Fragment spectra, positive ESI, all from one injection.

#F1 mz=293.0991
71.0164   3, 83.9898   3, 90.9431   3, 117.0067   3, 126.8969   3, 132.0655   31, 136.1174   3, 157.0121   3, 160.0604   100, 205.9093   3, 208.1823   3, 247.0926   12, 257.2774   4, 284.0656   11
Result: Tentative composition C10H17N2O8+. This spectrum alone may not be enough to confirm it. Estimated probability 0.64. It comes off at 294 s.
Annotated peaks: 247.0926 C9H15N2O6+ (loss of CH2O2) | 160.0604 C6H10NO4+ | 132.0655 C5H10NO3+
Chance of each structure for C10H16N2O8 [M+H]+: EDTA, O=C(O)CN(CCN(CC(=O)O)CC(=O)O)CC(=O)O 0.42 | none of these 0.58

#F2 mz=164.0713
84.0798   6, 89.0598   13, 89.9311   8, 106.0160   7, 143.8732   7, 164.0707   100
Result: Tentative composition C9H10NO2+. It comes off at 346 s.

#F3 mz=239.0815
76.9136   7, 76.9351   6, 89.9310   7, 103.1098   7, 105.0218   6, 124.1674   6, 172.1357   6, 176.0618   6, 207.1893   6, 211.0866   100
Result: Losses from the precursor: CO to 211.0866. Tentative formulas, best first: C14H11N2O2+ (38% of fragment height). It comes off at 371 s.

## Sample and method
Species named by the depositors: Actinobacteria
Preparation in this study: Bacterial isolates cultured, extracted, and analysed by LC-MS on a Thermo Exactive mass spectrometer with Dionex UltiMate 3000 U-HPLC.
Study: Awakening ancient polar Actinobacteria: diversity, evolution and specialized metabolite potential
